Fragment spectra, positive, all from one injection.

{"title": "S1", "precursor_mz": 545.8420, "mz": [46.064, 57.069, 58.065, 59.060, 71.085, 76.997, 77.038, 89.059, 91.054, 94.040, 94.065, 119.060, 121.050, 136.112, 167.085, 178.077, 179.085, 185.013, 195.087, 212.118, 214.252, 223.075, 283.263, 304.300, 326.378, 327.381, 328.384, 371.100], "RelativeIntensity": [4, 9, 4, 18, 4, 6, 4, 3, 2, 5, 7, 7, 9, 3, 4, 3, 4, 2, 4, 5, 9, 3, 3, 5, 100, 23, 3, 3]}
By mass alone: 94.065 C6H8N+, 59.060 C2H7N2+. Formula: undetermined. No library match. It comes off at 20.9 min.

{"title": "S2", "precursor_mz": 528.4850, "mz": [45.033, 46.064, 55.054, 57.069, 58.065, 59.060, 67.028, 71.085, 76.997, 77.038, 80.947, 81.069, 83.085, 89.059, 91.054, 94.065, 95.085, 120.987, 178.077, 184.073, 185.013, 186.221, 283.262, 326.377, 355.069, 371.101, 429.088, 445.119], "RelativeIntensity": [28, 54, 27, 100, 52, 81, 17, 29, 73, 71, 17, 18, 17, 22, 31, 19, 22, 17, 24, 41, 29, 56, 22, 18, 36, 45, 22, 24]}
By mass alone: 94.065 C6H8N+, 91.054 C7H7+, 81.069 C6H9+, 71.085 C5H11+, 58.065 C3H8N+. Often a marker: 91.054 (benzyl or tropylium); isomers are possible. Formula: undetermined. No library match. It comes off at 20.9 min.

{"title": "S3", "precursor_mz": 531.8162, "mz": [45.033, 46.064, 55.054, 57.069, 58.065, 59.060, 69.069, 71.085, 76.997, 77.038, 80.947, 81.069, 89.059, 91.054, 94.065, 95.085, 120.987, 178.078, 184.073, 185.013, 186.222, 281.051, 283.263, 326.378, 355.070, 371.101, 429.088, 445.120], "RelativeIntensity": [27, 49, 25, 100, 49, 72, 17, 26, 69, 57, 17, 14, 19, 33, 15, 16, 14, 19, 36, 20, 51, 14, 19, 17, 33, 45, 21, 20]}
By mass alone: 91.054 C7H7+, 77.038 C6H5+, 71.085 C5H11+, 59.060 C2H7N2+, 58.065 C3H8N+. Often a marker: 91.054 (benzyl or tropylium); isomers are possible. Formula: undetermined. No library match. It comes off at 20.9 min.

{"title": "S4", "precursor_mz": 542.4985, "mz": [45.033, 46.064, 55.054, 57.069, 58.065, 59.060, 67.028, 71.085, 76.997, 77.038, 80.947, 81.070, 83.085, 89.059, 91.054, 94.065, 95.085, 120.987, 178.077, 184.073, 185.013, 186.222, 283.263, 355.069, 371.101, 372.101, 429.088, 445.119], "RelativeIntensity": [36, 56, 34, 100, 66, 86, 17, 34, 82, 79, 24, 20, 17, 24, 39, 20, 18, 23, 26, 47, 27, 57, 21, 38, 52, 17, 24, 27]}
By mass alone: 94.065 C6H8N+, 91.054 C7H7+, 71.085 C5H11+, 59.060 C2H7N2+, 58.065 C3H8N+. Often a marker: 91.054 (benzyl or tropylium); isomers are possible. Formula: undetermined. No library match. It comes off at 20.8 min.

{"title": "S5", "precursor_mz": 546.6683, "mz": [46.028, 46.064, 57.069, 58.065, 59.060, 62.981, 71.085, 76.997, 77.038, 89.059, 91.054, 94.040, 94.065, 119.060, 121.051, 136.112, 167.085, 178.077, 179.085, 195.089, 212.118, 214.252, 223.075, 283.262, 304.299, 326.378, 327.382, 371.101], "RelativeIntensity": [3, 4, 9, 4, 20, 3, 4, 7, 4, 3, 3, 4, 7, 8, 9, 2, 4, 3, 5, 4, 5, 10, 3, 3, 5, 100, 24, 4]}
By mass alone: 119.060 C7H7N2+, 94.065 C6H8N+, 59.060 C2H7N2+. Formula: undetermined. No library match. It comes off at 20.8 min.

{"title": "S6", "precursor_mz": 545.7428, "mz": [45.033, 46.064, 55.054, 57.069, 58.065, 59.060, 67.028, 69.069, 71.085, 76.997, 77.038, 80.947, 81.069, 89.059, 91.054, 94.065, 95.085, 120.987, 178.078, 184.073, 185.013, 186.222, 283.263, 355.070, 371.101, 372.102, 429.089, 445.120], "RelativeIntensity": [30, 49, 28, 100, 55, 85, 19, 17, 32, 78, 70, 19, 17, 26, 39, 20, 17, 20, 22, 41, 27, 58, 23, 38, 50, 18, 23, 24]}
By mass alone: 94.065 C6H8N+, 91.054 C7H7+, 71.085 C5H11+, 59.060 C2H7N2+, 58.065 C3H8N+. Often a marker: 91.054 (benzyl or tropylium); isomers are possible. Formula: undetermined. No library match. It comes off at 20.9 min.

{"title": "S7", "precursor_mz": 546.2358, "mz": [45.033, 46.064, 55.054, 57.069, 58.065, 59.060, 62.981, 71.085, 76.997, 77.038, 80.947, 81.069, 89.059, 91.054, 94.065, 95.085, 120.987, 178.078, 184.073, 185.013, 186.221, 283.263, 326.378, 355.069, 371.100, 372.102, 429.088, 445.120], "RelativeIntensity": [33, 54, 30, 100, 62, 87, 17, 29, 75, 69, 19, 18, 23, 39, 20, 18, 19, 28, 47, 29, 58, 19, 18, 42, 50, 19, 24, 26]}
By mass alone: 94.065 C6H8N+, 91.054 C7H7+, 71.085 C5H11+, 59.060 C2H7N2+, 58.065 C3H8N+. Often a marker: 91.054 (benzyl or tropylium); isomers are possible. Formula: undetermined. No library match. It comes off at 20.8 min.

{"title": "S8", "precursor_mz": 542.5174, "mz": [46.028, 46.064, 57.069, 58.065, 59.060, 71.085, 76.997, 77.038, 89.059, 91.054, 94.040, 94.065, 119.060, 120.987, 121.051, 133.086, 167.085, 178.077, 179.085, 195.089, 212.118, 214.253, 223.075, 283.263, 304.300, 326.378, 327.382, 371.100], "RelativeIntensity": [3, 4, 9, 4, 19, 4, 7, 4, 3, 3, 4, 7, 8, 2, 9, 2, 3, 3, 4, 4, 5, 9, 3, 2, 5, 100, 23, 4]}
By mass alone: 94.065 C6H8N+, 59.060 C2H7N2+. Formula: undetermined. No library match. It comes off at 20.8 min.

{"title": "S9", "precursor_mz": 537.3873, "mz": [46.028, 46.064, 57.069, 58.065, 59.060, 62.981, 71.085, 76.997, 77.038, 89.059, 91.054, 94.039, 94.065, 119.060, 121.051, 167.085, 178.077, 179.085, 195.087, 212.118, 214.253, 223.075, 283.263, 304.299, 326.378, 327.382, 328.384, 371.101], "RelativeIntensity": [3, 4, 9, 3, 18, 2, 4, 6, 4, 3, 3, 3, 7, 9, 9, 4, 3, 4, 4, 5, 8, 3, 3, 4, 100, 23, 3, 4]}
By mass alone: 94.065 C6H8N+, 59.060 C2H7N2+. Formula: undetermined. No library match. It comes off at 20.9 min.

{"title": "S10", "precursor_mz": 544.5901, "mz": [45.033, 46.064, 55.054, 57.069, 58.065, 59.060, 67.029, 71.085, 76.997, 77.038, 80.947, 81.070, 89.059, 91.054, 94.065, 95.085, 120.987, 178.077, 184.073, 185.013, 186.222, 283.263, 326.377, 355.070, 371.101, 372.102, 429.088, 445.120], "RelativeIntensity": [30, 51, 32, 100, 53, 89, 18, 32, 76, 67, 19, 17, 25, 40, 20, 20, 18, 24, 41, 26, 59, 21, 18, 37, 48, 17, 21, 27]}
By mass alone: 94.065 C6H8N+, 91.054 C7H7+, 71.085 C5H11+, 59.060 C2H7N2+, 58.065 C3H8N+. Often a marker: 91.054 (benzyl or tropylium); isomers are possible. Formula: undetermined. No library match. It comes off at 20.8 min.

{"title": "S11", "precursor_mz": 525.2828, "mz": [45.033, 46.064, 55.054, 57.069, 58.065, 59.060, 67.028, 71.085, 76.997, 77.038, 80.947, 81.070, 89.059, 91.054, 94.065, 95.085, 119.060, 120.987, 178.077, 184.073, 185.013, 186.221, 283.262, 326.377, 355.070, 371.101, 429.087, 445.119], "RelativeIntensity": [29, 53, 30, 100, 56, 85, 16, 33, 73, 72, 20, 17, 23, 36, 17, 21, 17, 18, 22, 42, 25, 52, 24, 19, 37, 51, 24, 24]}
By mass alone: 94.065 C6H8N+, 91.054 C7H7+, 71.085 C5H11+, 59.060 C2H7N2+, 58.065 C3H8N+. Often a marker: 91.054 (benzyl or tropylium); isomers are possible. Formula: undetermined. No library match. It comes off at 20.9 min.

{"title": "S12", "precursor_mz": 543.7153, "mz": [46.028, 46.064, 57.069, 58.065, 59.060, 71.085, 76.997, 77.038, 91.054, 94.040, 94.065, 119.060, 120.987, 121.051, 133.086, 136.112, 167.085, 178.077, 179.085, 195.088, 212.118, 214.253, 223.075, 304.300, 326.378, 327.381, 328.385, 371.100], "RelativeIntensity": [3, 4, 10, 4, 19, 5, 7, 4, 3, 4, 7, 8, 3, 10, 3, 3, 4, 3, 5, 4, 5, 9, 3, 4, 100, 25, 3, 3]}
By mass alone: 94.065 C6H8N+, 59.060 C2H7N2+. Formula: undetermined. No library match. It comes off at 20.9 min.

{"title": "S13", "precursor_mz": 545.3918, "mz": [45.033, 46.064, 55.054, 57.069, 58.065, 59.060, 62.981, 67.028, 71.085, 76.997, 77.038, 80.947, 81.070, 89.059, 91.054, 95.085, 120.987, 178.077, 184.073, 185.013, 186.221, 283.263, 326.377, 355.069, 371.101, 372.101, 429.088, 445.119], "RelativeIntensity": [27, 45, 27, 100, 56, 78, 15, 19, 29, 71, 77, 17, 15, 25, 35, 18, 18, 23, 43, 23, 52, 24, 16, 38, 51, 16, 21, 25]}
By mass alone: 91.054 C7H7+, 81.070 C6H9+, 58.065 C3H8N+. Often a marker: 91.054 (benzyl or tropylium); isomers are possible. Formula: undetermined. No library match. It comes off at 20.9 min.

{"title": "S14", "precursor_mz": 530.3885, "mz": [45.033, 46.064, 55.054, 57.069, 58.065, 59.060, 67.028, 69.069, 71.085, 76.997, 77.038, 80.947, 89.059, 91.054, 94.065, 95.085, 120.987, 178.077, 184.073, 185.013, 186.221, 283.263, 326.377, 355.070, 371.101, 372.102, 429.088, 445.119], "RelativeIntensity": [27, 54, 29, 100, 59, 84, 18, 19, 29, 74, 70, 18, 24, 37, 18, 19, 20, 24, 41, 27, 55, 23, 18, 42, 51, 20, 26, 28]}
By mass alone: 91.054 C7H7+, 77.038 C6H5+, 71.085 C5H11+, 59.060 C2H7N2+, 58.065 C3H8N+. Often a marker: 91.054 (benzyl or tropylium); isomers are possible. Formula: undetermined. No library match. It comes off at 20.9 min.

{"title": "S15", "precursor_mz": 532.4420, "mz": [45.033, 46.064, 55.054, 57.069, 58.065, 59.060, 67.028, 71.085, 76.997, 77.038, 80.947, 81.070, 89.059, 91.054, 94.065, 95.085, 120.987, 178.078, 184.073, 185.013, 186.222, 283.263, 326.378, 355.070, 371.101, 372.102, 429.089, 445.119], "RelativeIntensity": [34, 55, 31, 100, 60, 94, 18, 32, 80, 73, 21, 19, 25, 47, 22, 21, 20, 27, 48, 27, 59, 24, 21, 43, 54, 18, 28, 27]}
By mass alone: 91.054 C7H7+, 77.038 C6H5+, 71.085 C5H11+, 59.060 C2H7N2+, 58.065 C3H8N+. Often a marker: 91.054 (benzyl or tropylium); isomers are possible. Formula: undetermined. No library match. It comes off at 20.8 min.

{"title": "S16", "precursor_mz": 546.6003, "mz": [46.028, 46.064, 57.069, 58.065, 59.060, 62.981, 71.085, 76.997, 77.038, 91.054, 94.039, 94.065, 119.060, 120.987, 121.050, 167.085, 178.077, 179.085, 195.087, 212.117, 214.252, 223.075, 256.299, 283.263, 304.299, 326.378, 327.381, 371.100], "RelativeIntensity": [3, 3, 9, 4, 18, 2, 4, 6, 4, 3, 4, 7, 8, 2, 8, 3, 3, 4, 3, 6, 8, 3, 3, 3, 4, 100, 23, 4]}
By mass alone: 94.065 C6H8N+, 59.060 C2H7N2+. Formula: undetermined. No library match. It comes off at 20.9 min.

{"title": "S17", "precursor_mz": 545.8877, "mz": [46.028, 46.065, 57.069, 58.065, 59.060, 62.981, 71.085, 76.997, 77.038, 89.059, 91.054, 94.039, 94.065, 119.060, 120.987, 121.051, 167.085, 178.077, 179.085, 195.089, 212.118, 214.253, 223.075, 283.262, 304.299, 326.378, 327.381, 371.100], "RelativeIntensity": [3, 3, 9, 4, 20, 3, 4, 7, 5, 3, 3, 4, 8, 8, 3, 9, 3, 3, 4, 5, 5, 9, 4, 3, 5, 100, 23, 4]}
By mass alone: 94.065 C6H8N+, 59.060 C2H7N2+. Formula: undetermined. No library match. It comes off at 20.8 min.

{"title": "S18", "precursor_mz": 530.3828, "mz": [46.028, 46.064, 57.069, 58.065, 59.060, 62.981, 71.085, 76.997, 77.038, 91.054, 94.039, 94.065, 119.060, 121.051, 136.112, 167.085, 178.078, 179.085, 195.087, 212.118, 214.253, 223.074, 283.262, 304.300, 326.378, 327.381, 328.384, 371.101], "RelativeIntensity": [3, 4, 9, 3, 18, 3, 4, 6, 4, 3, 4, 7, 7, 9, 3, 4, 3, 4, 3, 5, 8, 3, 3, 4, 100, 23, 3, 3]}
By mass alone: 119.060 C7H7N2+, 94.065 C6H8N+, 59.060 C2H7N2+. Formula: undetermined. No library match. It comes off at 20.9 min.

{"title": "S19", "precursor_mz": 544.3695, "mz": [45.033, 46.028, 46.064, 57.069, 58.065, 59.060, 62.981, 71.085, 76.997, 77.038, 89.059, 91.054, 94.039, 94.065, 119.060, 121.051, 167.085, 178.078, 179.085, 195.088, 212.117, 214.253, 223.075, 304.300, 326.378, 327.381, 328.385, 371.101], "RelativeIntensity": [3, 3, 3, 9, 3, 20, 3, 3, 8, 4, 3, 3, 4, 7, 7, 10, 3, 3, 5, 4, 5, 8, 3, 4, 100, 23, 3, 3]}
Tentative composition C26H50N5O7+. This spectrum alone may not be enough to confirm it. It comes off at 20.8 min.

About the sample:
Source given for the study: Water
Material: river water passive sampler extract
Method: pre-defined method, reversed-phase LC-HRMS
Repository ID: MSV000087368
